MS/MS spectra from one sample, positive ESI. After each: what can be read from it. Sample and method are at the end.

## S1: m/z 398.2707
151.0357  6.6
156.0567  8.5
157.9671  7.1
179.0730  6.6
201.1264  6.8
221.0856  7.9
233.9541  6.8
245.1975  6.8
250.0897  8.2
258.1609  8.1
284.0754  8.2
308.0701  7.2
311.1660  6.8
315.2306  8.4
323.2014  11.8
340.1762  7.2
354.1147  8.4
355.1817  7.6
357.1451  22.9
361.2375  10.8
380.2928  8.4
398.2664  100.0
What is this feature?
Best ion formula, uncertain: C23H37NNaO3+. This ion alone may not settle the call. Eluted at 305 s.

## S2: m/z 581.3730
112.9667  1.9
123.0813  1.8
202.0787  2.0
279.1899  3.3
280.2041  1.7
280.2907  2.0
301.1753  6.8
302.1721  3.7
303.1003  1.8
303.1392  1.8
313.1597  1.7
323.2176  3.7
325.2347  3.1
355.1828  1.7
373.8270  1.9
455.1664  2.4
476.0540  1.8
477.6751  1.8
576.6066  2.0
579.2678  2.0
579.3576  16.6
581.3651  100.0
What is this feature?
Best ion formula, uncertain: C30H54NaO9+. This ion alone may not settle the call. Eluted at 328 s.

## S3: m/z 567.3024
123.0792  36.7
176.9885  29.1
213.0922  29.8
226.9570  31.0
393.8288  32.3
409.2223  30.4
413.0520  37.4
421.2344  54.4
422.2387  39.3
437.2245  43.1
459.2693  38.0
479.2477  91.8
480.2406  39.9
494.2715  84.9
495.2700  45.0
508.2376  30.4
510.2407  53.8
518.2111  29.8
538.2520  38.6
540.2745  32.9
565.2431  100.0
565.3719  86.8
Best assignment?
Ion C34H39N4O4+, likely [M+H]+ of C34H38N4O4; structure open. This scan alone may not settle the call. Estimated probability 0.74. Eluted at 403 s.

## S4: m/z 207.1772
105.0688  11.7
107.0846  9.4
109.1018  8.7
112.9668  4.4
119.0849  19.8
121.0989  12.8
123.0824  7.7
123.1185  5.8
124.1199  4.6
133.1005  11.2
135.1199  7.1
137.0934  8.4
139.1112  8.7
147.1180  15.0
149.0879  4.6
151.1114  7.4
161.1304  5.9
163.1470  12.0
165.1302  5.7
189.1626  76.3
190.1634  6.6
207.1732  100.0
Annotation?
Peaks explained: 189.1626 C14H21+, 163.1470 C12H19+, 147.1180 C11H15+, 119.0849 C9H11+. Best ion formula, uncertain: C14H23O+. Estimated probability 0.60. Eluted at 475 s.

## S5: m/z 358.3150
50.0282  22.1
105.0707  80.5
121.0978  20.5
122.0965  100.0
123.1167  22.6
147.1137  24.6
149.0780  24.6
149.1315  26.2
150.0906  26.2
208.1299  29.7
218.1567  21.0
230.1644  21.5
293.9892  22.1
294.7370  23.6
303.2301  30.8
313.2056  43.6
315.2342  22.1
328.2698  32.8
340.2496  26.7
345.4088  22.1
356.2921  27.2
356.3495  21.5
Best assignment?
Best ion formula, uncertain: C24H40NO+. This scan alone may not settle the call. Eluted at 526 s.

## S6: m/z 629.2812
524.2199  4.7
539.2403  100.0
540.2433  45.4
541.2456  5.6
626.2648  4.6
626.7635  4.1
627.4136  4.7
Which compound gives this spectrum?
Best ion formula, uncertain: C36H38N4NaO5+. This scan alone may not settle the call. Estimated probability 0.67. Eluted at 536 s.

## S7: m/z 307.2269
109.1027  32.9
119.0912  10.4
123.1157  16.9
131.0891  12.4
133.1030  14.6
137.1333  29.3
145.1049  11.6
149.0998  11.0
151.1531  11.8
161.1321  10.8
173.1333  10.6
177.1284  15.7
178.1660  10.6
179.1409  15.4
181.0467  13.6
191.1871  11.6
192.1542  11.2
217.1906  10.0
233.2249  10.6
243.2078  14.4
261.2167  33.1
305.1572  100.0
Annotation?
Precursor loses CH2O2 + H2O to 243.2078, C2H2O3 to 233.2249. Main product ions: 177.1284 C12H17O+, 137.1333 C10H17+, 123.1157 C9H15+, 109.1027 C8H13+. Best ion formula, uncertain: C19H31O3+. Eluted at 572 s.

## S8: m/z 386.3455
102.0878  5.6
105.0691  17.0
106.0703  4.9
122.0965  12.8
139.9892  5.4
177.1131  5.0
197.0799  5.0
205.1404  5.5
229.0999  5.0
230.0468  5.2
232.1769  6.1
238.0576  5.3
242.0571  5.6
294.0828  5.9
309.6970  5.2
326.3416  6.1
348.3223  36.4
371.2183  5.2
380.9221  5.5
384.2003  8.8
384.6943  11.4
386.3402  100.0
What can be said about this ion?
Best ion formula, uncertain: C26H44NO+. This scan alone may not settle the call. Eluted at 581 s.

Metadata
Sample origin: Cyanobacteria
Instrument: maXis
Study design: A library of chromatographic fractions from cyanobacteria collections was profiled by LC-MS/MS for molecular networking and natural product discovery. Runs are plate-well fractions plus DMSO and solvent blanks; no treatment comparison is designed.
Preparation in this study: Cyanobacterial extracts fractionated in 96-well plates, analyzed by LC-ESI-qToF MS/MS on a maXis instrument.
This injection: method: LC-ESI-qToF MS/MS, maXis
Project: Cyanobacteria
